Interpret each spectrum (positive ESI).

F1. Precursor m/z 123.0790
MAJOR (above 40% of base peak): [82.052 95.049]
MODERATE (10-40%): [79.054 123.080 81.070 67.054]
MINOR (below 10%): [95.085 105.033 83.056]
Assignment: Ion formula C8H11O+; adduct and structure open. Confidence 0.92. Retention time: 0.1 min.
Peak assignments: m/z 67.054 C5H7+ | m/z 79.054 C6H7+ | m/z 81.070 C6H9+ | m/z 95.049 C6H7O+ | m/z 95.085 C7H11+ | m/z 123.080 precursor

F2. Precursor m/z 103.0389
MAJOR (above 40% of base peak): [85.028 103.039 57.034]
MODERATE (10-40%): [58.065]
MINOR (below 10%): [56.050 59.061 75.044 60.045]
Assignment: Tentative composition C4H7O3+. Confidence 0.58. Retention time: 0.1 min.
Peak assignments: m/z 57.034 C3H5O+ | m/z 75.044 C3H7O2+ | m/z 85.028 C4H5O2+ | m/z 103.039 precursor

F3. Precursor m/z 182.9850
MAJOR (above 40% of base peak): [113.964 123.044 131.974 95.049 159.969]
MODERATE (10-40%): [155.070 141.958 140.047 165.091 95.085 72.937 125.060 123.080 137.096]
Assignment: Likely iron adduct ion: FeC5H7N2O2+. A better scan would help confirm this. Confidence 0.92. Retention time: 0.1 min.

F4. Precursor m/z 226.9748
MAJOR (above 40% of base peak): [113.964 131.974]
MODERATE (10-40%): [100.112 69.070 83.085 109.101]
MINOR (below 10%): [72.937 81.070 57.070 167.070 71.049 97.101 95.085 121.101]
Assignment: Likely iron adduct ion: FeC6H7N2O4+. Confidence 0.68. Retention time: 0.1 min.

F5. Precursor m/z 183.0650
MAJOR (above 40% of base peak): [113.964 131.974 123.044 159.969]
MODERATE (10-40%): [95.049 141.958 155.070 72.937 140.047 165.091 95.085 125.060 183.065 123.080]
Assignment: Likely formula C9H10O4 ([M+H]+, ion C9H11O4+). Some main peaks are unassigned, so the spectrum may be mixed. Retention time: 0.1 min.

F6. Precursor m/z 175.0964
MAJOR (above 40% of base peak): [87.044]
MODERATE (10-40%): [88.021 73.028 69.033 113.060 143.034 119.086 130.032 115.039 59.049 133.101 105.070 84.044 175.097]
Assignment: Likely formula C8H14O4 ([M+H]+, ion C8H15O4+). Confidence 0.78. Retention time: 0.1 min.
Peak assignments: m/z 59.049 C3H7O+ | m/z 69.033 C4H5O+ | m/z 73.028 C3H5O2+ | m/z 87.044 C4H7O2+ | m/z 113.060 C6H9O2+ | m/z 115.039 C5H7O3+ | m/z 175.097 precursor

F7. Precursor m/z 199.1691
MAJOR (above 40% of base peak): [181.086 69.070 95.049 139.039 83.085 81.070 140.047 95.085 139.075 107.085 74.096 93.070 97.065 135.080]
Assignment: Likely formula C12H22O2 ([M+H]+, ion C12H23O2+). Confidence 0.85. Retention time: 0.1 min.
Candidates for C12H22O2 [M+H]+, with the chance of each: 5-Dodecanolide, CCCCCCCC1CCCC(=O)O1, p=0.14 | 3Z-Decenyl acetate, CCCCCCC=CCCOC(C)=O, p=0.04 | something else, p=0.82
Peak assignments: m/z 69.070 C5H9+ | m/z 81.070 C6H9+ | m/z 83.085 C6H11+ | m/z 93.070 C7H9+ | m/z 95.049 C6H7O+ | m/z 95.085 C7H11+ | m/z 97.065 C6H9O+ | m/z 107.085 C8H11+

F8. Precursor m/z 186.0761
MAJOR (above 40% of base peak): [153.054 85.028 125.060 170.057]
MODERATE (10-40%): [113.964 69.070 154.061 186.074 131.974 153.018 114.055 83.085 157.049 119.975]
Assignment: Tentative composition C8H12NO4+. Confidence 0.86. Retention time: 0.1 min.
Peak assignments: m/z 69.070 C5H9+ | m/z 83.085 C6H11+ | m/z 85.028 C4H5O2+ | m/z 114.055 C5H8NO2+ | m/z 125.060 C7H9O2+ | m/z 157.049 C7H9O4+ | m/z 170.057 C8H10O4+• | m/z 186.074 precursor

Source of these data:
Source given for the study: built environment
Acquired on: Q Exactive
Study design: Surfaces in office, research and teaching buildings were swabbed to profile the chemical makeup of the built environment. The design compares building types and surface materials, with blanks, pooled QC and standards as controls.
Setting: office building
Method: C18 positive ESI Q Exactive Plus
Material: linoleum surface swab
Surface location: floor_addIfOfficeOrLab
Extract: 50% ethanol
Dataset: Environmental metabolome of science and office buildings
